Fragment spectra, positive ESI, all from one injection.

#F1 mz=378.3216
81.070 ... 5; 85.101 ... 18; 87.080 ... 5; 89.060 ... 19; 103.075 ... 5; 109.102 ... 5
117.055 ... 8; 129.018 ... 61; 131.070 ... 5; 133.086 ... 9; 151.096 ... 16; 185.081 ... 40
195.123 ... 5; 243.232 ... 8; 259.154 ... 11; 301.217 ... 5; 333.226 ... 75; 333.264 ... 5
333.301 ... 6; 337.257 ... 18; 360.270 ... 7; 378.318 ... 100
Fragments with one fitting formula: 151.096 C6H15O4+, 133.086 C6H13O3+, 131.070 C6H11O3+, 129.018 C5H5O4+, 117.055 C5H9O3+, 109.102 C8H13+, 103.075 C5H11O2+, 89.060 C4H9O2+, 87.080 C5H11O+, 85.101 C6H13+, 81.070 C6H9+. Commonly read as 89.060 (polyethylene glycol unit), though other structures fit. Formula: undetermined. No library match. Elutes at 11.1 min.

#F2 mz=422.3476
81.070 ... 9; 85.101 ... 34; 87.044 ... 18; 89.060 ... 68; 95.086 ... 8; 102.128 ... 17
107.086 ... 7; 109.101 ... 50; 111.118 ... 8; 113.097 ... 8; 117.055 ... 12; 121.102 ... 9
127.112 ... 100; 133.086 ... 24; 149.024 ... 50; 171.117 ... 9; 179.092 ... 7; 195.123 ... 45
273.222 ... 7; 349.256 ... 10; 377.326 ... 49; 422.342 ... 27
Best ion formula, uncertain: C22H48NO6+. Estimated probability 0.54. Elutes at 11.1 min.
Ranked candidates for C22H44O6 [M+NH4]+: 5% 2-decyl-1,4,7,10,13,16-hexaoxacyclooctadecane, CCCCCCCCCCC1COCCOCCOCCOCCOCCO1 | 5% 2-[2-[2-(2-hydroxyethoxy)ethoxy]ethoxy]ethyl tetradecanoate, CCCCCCCCCCCCCC(=O)OCCOCCOCCOCCO | 90% other
Annotated peaks: 81.070 C6H9+ | 85.101 C6H13+ | 87.044 C4H7O2+ | 95.086 C7H11+ | 102.128 C6H16N+ | 107.086 C8H11+ | 109.101 C8H13+ | 111.118 C8H15+ | 113.097 C7H13O+ | 117.055 C5H9O3+ | 121.102 C9H13+ | 127.112 C8H15O+ | 171.117 C13H15+ | 179.092 C7H15O5+ | 195.123 C8H19O5+ | 377.326 C21H45O5+

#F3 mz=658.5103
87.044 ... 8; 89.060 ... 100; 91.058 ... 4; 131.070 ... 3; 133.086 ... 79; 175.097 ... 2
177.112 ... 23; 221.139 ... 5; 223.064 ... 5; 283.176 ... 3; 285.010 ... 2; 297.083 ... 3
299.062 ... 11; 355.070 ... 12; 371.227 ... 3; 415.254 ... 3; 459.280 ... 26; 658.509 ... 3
Likely formula C33H68O11 ([M+NH4]+, ion C33H72NO11+). Estimated probability 0.76. Elutes at 11.1 min.
Ranked candidates for C33H68O11 [M+NH4]+: 23% C13-Alcohol-10-ethoxylate, CCCCCCCCCCCCCOCCOCCOCCOCCOCCOCCOCCOCCOCCOCCO | 20% CCCCCCCCCCCC(C)OCCOCCOCCOCCOCCOCCOCCOCCOCCOCCO | 5% CC(C)CCCCCCCCCCOCCOCCOCCOCCOCCOCCOCCOCCOCCOCCO | 52% other
Annotated peaks: 87.044 C4H7O2+ | 89.060 C4H9O2+ | 133.086 C6H13O3+ | 177.112 C8H17O4+ | 221.139 C10H21O5+ | 459.280 C20H43O11+ | 658.509 C33H72NO11+ (precursor)

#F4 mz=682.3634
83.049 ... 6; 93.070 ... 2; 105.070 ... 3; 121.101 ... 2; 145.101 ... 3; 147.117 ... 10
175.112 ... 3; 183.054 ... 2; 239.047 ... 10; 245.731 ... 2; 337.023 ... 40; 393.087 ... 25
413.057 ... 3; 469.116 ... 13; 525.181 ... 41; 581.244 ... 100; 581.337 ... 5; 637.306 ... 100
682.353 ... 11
Precursor loses C2H7N to 637.306. Fragments with one fitting formula: 147.117 C11H15+, 83.049 C5H7O+. Formula: undetermined. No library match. Elutes at 11.1 min.

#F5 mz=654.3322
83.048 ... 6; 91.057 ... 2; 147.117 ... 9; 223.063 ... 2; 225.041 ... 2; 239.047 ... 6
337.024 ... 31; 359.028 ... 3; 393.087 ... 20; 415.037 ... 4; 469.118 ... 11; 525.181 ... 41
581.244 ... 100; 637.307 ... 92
[M+NH4]+ of C33H50O8P2; best candidate, uncertain: CC(C)(C)c1ccc(OP2(=O)OCC3(CO2)COP(=O)(Oc2ccc(C(C)(C)C)cc2C(C)(C)C)OC3)c(C(C)(C)C)c1. Estimated probability 0.66. Elutes at 11.1 min.
Ranked candidates for C33H50O8P2 [M+NH4]+: 66% CC(C)(C)c1ccc(OP2(=O)OCC3(CO2)COP(=O)(Oc2ccc(C(C)(C)C)cc2C(C)(C)C)OC3)c(C(C)(C)C)c1 | 34% other
Annotated peaks: 83.048 C5H7O+ | 147.117 C11H15+ | 239.047 C11H12O4P+ | 337.024 C11H15O8P2+ | 393.087 C15H23O8P2+ | 469.118 C21H27O8P2+ | 525.181 C25H35O8P2+ | 581.244 C29H43O8P2+ | 637.307 C33H51O8P2+

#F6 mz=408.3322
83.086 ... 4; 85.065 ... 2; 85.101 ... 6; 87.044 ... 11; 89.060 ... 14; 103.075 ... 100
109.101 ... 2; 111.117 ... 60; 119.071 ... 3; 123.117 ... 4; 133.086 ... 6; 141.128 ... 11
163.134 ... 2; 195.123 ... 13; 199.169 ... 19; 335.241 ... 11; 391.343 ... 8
Best ion formula, uncertain: C21H46NO6+. Estimated probability 0.67. Elutes at 11.1 min.
Annotated peaks: 85.101 C6H13+ | 87.044 C4H7O2+ | 103.075 C5H11O2+ | 111.117 C8H15+ | 123.117 C9H15+ | 141.128 C9H17O+ | 195.123 C8H19O5+ | 199.169 C12H23O2+

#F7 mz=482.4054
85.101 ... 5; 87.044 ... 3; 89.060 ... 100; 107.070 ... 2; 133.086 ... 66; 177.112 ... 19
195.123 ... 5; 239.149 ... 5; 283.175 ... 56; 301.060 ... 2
Likely formula C25H52O7 ([M+NH4]+, ion C25H56NO7+). Estimated probability 0.89. Elutes at 11.1 min.
Ranked candidates for C25H52O7 [M+NH4]+: 27% CCCCCCCCCCCCCOCCOCCOCCOCCOCCOCCO | 8% CCCCCCCCCCCC(C)OCCOCCOCCOCCOCCOCCO (in silico) | 65% other
Annotated peaks: 85.101 C6H13+ | 195.123 C8H19O5+ | 239.149 C10H23O6+ | 283.175 C12H27O7+

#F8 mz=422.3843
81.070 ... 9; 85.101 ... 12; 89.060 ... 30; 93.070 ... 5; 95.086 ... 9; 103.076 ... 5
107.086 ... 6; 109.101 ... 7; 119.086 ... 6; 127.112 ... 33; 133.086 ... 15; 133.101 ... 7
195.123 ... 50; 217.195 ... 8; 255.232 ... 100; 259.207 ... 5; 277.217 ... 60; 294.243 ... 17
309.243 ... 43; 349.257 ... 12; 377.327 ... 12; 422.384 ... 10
Best ion formula, uncertain: C23H52NO5+. Much of the strong signal is not assigned to this ion. Elutes at 11.2 min.

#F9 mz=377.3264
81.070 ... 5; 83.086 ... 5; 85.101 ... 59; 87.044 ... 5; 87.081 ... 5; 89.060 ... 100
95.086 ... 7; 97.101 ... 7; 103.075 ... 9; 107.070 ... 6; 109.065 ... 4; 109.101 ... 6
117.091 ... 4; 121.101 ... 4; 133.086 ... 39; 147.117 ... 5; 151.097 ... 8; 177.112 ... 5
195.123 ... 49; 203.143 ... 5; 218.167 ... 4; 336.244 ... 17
[M+H]+ of C21H44O5; a weak lead is 2-[2-[2-(2-tridecoxyethoxy)ethoxy]ethoxy]ethanol, CCCCCCCCCCCCCOCCOCCOCCOCCO or something close to it. Class: Organooxygen compounds. Estimated probability 0.60. Elutes at 11.2 min.
Ranked candidates for C21H44O5 [M+H]+: 60% 2-[2-[2-(2-tridecoxyethoxy)ethoxy]ethoxy]ethanol, CCCCCCCCCCCCCOCCOCCOCCOCCO | 40% other
Annotated peaks: 81.070 C6H9+ | 83.086 C6H11+ | 85.101 C6H13+ | 87.044 C4H7O2+ | 87.081 C5H11O+ | 95.086 C7H11+ | 97.101 C7H13+ | 103.075 C5H11O2+ | 107.070 C4H11O3+ | 109.101 C8H13+ | 117.091 C6H13O2+ | 147.117 C11H15+ | 151.097 C6H15O4+ | 195.123 C8H19O5+

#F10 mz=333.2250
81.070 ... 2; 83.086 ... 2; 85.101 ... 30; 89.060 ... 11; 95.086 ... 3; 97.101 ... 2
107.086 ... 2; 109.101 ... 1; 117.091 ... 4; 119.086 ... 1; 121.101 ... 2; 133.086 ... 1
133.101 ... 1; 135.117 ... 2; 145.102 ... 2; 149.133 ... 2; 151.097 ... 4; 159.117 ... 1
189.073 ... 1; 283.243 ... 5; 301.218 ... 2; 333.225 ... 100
Fragments with one fitting formula: 151.097 C6H15O4+, 145.102 C11H13+, 135.117 C10H15+, 121.101 C9H13+, 117.091 C6H13O2+, 107.086 C8H11+, 97.101 C7H13+, 95.086 C7H11+, 89.060 C4H9O2+, 85.101 C6H13+, 83.086 C6H11+, 81.070 C6H9+. Commonly read as 89.060 (polyethylene glycol unit), though other structures fit. Formula: undetermined. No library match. Elutes at 11.2 min.

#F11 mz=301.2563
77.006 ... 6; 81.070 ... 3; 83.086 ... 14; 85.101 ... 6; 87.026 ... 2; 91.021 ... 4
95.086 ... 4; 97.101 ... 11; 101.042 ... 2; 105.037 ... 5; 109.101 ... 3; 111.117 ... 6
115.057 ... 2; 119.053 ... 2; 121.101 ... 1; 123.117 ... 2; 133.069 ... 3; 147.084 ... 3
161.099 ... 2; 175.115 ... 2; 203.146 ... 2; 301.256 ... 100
Likely formula C18H36OS ([M+H]+, ion C18H37OS+). Estimated probability 0.75. Elutes at 11.2 min.
Annotated peaks: 77.006 C2H5OS+ | 81.070 C6H9+ | 83.086 C6H11+ | 85.101 C6H13+ | 87.026 C4H7S+ | 91.021 C3H7OS+ | 95.086 C7H11+ | 97.101 C7H13+ | 101.042 C5H9S+ | 105.037 C4H9OS+ | 109.101 C8H13+ | 111.117 C8H15+ | 115.057 C6H11S+ | 119.053 C5H11OS+ | 121.101 C9H13+ | 123.117 C9H15+ | 133.069 C6H13OS+ | 147.084 C7H15OS+ | 161.099 C8H17OS+ | 175.115 C9H19OS+ | 203.146 C11H23OS+ | 301.256 C18H37OS+ (precursor)

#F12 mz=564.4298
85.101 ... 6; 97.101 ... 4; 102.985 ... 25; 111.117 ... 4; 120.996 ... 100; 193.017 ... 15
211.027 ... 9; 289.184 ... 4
Likely formula C30H58O6S ([M+NH4]+, ion C30H62NO6S+). Estimated probability 0.83. Elutes at 11.2 min.
Ranked candidates for C30H58O6S [M+NH4]+: 46% Propanoic acid, 3,3'-sulfonylbis-, didodecyl ester, CCCCCCCCCCCCOC(=O)CCS(=O)(=O)CCC(=O)OCCCCCCCCCCCC | 54% other
Annotated peaks: 85.101 C6H13+ | 97.101 C7H13+ | 102.985 C3H3O2S+ | 120.996 C3H5O3S+ | 193.017 C6H9O5S+ | 211.027 C6H11O6S+ | 289.184 C15H29O3S+

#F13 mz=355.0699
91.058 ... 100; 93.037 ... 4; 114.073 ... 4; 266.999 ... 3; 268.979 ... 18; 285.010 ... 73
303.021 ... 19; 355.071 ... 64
Likely siloxane background ion. Estimated probability 0.95. Elutes at 11.3 min.

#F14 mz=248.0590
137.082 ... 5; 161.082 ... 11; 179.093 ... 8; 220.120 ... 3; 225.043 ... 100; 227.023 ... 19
Fragments with one fitting formula: 161.082 C8H9N4+. Formula: undetermined. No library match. Elutes at 11.3 min.

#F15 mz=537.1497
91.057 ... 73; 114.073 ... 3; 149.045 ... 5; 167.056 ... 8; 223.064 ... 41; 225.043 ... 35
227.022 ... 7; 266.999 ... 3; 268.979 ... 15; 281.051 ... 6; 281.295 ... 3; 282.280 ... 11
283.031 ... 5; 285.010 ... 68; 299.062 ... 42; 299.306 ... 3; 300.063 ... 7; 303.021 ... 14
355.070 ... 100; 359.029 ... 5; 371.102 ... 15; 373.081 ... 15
Likely siloxane background ion. Estimated probability 0.95. Elutes at 11.3 min.

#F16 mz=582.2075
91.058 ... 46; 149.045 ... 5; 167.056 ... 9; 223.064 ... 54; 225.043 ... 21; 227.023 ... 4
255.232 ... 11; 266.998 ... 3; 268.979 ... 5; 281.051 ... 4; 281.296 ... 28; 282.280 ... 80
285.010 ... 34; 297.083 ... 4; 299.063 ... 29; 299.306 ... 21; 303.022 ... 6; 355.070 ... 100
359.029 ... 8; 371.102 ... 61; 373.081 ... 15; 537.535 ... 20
Likely siloxane background ion. Estimated probability 0.95. Elutes at 11.3 min.

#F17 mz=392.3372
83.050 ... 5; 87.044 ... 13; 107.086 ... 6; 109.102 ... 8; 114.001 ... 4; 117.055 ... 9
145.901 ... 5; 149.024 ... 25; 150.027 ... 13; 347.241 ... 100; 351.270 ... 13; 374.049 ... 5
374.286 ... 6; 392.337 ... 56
Composition C21H46NO5+; not identified further. This scan alone may not settle the call. Much of the strong signal is not assigned to this ion. Elutes at 11.3 min.

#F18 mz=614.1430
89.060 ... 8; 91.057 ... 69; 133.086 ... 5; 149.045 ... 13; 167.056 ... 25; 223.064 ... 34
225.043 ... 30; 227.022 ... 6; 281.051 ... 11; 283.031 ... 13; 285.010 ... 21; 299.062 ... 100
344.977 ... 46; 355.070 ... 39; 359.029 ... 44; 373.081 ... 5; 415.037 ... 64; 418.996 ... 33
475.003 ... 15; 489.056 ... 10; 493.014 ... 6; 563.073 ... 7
Fragments with one fitting formula: 133.086 C6H13O3+, 89.060 C4H9O2+. Formula: undetermined. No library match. Elutes at 11.3 min.

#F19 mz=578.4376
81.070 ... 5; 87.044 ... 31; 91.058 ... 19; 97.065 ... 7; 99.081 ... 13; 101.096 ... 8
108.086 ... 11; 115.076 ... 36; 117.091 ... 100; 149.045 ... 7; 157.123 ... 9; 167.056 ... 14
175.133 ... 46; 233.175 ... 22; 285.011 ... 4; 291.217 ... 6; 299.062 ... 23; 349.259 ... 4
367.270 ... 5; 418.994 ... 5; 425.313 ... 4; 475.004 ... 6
Fragments with one fitting formula: 157.123 C9H17O2+, 149.045 C5H9O5+, 117.091 C6H13O2+, 115.076 C6H11O2+, 101.096 C6H13O+, 99.081 C6H11O+, 97.065 C6H9O+, 87.044 C4H7O2+, 81.070 C6H9+. Formula: undetermined. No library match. Elutes at 11.3 min.

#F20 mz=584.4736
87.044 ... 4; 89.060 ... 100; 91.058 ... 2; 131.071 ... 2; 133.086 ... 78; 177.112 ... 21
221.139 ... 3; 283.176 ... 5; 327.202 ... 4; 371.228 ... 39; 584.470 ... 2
[M+NH4]+ of C30H62O9; a weak lead is CCCCCCCCCCCCCCOCCOCCOCCOCCOCCOCCOCCOCCO or something close to it. Estimated probability 0.60. Elutes at 11.3 min.
Ranked candidates for C30H62O9 [M+NH4]+: 60% CCCCCCCCCCCCCCOCCOCCOCCOCCOCCOCCOCCOCCO | 40% other
Annotated peaks: 87.044 C4H7O2+ | 89.060 C4H9O2+ | 133.086 C6H13O3+ | 177.112 C8H17O4+ | 283.176 C12H27O7+ | 371.228 C16H35O9+ | 584.470 C30H66NO9+ (precursor)

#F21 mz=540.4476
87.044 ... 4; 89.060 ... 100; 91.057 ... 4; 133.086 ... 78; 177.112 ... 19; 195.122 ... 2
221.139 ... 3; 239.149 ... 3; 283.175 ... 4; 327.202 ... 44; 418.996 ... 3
[M+NH4]+ of C28H58O8; a weak lead is CCCCCCCCCCCCCCOCCOCCOCCOCCOCCOCCOCCO or something close to it. Estimated probability 0.60. Elutes at 11.3 min.
Ranked candidates for C28H58O8 [M+NH4]+: 60% CCCCCCCCCCCCCCOCCOCCOCCOCCOCCOCCOCCO | 40% other
Annotated peaks: 283.175 C12H27O7+ | 327.202 C14H31O8+

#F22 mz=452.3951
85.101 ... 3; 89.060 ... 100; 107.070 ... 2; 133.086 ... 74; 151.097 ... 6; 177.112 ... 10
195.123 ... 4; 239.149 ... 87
Likely CCCCCCCCCCCCCCOCCOCCOCCOCCOCCO or a close isomer (C24H50O6, [M+NH4]+). Estimated probability 0.75. Elutes at 11.4 min.
Ranked candidates for C24H50O6 [M+NH4]+: 75% CCCCCCCCCCCCCCOCCOCCOCCOCCOCCO | 25% other
Annotated peaks: 151.097 C6H15O4+ | 195.123 C8H19O5+ | 239.149 C10H23O6+

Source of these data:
Source given for the study: environmental samples
MS platform: Q Exactive
Study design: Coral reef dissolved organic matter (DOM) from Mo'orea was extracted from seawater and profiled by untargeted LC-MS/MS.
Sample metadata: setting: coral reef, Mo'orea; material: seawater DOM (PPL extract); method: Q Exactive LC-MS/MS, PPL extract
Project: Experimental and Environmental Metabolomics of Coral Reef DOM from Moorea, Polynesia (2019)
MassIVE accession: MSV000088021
